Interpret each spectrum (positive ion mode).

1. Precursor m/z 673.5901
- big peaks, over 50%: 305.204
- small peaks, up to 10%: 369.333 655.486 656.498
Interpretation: The ion is C45H78NaO2+. This scan alone may not settle the call. Much of the strong signal is not assigned to this ion. Retention time: 29.5 min.

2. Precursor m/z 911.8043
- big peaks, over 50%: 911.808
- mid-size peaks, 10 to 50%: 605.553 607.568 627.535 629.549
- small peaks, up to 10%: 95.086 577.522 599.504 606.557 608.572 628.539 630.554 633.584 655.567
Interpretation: Likely formula C57H108O6 ([M+Na]+, ion C57H108NaO6+). Retention time: 29.4 min.
Assigned peaks: 911.808 = C57H108NaO6+ precursor; 655.567 = C41H76NaO4+; 633.584 = C41H77O4+; 627.535 = C39H72NaO4+; 605.553 = C39H73O4+; 599.504 = C37H68NaO4+; 577.522 = C37H69O4+; 95.086 = C7H11+

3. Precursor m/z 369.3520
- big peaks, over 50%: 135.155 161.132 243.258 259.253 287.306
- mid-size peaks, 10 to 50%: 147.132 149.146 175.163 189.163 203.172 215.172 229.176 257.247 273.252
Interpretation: Tentative composition C27H45+. This scan alone may not settle the call. Much of the strong signal is not assigned to this ion. Retention time: 29.5 min.

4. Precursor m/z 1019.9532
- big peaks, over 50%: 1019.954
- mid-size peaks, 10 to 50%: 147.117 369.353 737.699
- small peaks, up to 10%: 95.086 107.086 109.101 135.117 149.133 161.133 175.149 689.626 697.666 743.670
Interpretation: Likely formula C72H122O2 ([M+H]+, ion C72H123O2+). This scan alone may not settle the call. Retention time: 29.2 min.
Assigned peaks: 1019.954 = C72H123O2+ precursor; 743.670 = C52H87O2+; 737.699 = C54H89+; 697.666 = C51H85+; 689.626 = C48H81O2+; 369.353 = C27H45+; 175.149 = C13H19+; 161.133 = C12H17+; 149.133 = C11H17+; 147.117 = C11H15+; 135.117 = C10H15+; 109.101 = C8H13+; 107.086 = C8H11+; 95.086 = C7H11+
Structure candidates for C72H122O2 [M+H]+, most likely first: 0.25 CC(C)CCCC(C)C1CCC2C3CC=C4CC(CCCCCCCCC=CCCCCCCCC(=O)OC5CCC6(C)C(=CCC7C6CCC6(C)C(C(C)CCCC(C)C)CCC76)C5)CCC4(C)C3CCC12C; 0.75 none of these

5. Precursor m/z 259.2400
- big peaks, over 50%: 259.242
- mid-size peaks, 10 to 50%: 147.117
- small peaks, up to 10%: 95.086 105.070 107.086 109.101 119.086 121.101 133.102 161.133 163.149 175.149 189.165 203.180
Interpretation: Fragments with one fitting formula: 109.101 C8H13+, 95.086 C7H11+. Retention time: 29.3 min.

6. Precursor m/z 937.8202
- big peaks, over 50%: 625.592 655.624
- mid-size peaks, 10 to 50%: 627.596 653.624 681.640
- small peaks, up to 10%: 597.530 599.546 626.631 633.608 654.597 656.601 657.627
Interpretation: Likely formula C59H110O6 ([M+Na]+, ion C59H110NaO6+). This scan alone may not settle the call. Retention time: 29.4 min.
Assigned peaks: 681.640 = C43H85O5+; 655.624 = C41H83O5+; 627.596 = C39H79O5+

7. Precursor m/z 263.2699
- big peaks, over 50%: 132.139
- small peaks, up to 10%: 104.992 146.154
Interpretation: Tentative composition C14H35N2O2+. Retention time: 29.1 min.
Assigned peaks: 132.139 = C7H18NO+ (loss of C7H17NO)

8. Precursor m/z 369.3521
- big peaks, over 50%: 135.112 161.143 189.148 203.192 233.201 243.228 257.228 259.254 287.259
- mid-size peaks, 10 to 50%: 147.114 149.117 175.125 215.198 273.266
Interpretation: The ion is C27H45+. This scan alone may not settle the call. Much of the strong signal is not assigned to this ion. Retention time: 29.0 min.

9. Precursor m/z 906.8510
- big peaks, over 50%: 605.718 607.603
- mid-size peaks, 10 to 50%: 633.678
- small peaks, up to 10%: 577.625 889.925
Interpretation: Tentative composition C57H112NO6+. Retention time: 29.6 min.

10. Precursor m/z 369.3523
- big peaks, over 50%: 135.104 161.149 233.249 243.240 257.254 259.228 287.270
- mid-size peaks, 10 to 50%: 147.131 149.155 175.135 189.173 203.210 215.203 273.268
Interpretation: Tentative composition C27H45+. This scan alone may not settle the call. Much of the strong signal is not assigned to this ion. Retention time: 29.6 min.

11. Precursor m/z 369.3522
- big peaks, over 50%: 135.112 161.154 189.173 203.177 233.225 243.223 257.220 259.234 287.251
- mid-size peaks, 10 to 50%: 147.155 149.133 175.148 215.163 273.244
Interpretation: The ion is C27H45+. This scan alone may not settle the call. Much of the strong signal is not assigned to this ion. Retention time: 29.2 min.

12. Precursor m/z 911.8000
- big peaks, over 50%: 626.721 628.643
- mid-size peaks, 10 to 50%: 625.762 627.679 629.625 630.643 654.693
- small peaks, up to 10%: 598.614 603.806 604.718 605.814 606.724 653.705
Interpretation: Tentative composition C57H108NaO6+. This scan alone may not settle the call. Retention time: 28.9 min.

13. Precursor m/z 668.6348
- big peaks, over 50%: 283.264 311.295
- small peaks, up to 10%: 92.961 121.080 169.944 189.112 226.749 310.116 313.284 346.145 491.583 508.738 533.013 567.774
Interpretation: Tentative composition C45H82NO2+. Retention time: 29.2 min.
Assigned peaks: 311.295 = C20H39O2+; 283.264 = C18H35O2+

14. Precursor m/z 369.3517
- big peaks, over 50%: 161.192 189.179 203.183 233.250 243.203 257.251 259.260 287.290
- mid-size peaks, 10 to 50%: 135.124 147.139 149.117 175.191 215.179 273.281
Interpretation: Tentative composition C27H45+. This scan alone may not settle the call. Much of the strong signal is not assigned to this ion. Retention time: 29.3 min.

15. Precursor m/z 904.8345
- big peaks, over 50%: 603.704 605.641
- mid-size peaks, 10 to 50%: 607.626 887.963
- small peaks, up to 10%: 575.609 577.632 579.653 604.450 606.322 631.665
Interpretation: Tentative composition C57H110NO6+. This scan alone may not settle the call. Retention time: 28.9 min.

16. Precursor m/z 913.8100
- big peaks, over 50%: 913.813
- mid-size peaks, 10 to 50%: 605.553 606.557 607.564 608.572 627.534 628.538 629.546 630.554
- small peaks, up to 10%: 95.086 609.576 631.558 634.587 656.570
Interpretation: Fragments with one fitting formula: 95.086 C7H11+. Retention time: 29.5 min.

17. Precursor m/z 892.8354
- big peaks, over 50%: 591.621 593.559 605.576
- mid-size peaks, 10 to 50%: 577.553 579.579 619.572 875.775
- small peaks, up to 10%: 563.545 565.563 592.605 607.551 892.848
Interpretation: Tentative composition C56H110NO6+. Retention time: 29.1 min.

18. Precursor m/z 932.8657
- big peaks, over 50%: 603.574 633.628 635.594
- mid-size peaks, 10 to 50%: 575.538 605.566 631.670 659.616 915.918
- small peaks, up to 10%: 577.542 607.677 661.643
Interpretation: Tentative composition C59H114NO6+. This scan alone may not settle the call. Retention time: 29.5 min.

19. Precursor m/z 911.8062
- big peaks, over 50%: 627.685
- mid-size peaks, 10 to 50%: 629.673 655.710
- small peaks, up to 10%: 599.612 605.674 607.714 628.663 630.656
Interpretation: The ion is C57H108NaO6+. This scan alone may not settle the call. Retention time: 29.6 min.

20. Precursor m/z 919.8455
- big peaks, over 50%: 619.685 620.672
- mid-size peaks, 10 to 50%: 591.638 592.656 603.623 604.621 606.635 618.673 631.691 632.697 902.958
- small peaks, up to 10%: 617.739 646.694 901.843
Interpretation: Tentative composition C57H111N2O6+. This ion alone may not settle the call. Retention time: 28.9 min.

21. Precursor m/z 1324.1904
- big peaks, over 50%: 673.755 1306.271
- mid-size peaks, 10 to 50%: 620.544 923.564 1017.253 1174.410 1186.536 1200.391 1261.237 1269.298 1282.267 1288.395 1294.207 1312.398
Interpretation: The ion is C90H156NaO4+. This ion alone may not settle the call. Retention time: 29.3 min.

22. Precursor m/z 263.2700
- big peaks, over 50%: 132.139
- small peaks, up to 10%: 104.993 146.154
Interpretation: Tentative composition C14H35N2O2+. Retention time: 29.5 min.
Assigned peaks: 132.139 = C7H18NO+ (loss of C7H17NO)

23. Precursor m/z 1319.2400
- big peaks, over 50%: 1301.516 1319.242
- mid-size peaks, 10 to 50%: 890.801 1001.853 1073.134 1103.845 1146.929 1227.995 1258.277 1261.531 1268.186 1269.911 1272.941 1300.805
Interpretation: Tentative composition C90H160NO4+. This ion alone may not settle the call. Retention time: 29.2 min.

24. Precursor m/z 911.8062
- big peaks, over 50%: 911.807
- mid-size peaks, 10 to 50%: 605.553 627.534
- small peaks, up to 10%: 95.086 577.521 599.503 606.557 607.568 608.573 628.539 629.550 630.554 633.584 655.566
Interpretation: Likely formula C57H108O6 ([M+Na]+, ion C57H108NaO6+). Retention time: 29.6 min.
Assigned peaks: 911.807 = C57H108NaO6+ precursor; 655.566 = C41H76NaO4+; 627.534 = C39H72NaO4+; 607.568 = C39H75O4+; 605.553 = C39H73O4+; 599.503 = C37H68NaO4+; 577.521 = C37H69O4+; 95.086 = C7H11+

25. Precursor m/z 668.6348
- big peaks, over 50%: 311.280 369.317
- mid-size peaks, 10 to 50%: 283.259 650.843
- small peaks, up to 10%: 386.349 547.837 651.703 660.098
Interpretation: Tentative composition C45H82NO2+. Retention time: 29.2 min.

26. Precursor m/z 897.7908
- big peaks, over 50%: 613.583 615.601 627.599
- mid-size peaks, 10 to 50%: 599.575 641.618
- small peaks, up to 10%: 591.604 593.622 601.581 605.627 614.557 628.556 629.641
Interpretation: Tentative composition C56H106NaO6+. This scan alone may not settle the call. Retention time: 29.1 min.

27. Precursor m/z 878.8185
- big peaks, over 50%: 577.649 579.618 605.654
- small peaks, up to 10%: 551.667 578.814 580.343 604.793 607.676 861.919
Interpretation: The ion is C55H108NO6+. This scan alone may not settle the call. Retention time: 29.0 min.

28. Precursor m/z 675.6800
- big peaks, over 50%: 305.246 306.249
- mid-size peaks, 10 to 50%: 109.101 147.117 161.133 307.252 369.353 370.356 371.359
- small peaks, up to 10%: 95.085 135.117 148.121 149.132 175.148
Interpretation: Fragments with one fitting formula: 161.133 C12H17+, 149.132 C11H17+, 147.117 C11H15+, 135.117 C10H15+, 109.101 C8H13+. Retention time: 29.2 min.

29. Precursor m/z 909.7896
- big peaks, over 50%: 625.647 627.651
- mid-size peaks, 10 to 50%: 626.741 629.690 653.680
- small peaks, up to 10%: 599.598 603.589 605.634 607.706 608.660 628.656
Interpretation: The ion is C57H106NaO6+. This scan alone may not settle the call. Retention time: 29.0 min.

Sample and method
Instrument: LTQ Velos ETD
Method: LC-MS/MS lipidomics positive mode
Run type: pooled QC
Study: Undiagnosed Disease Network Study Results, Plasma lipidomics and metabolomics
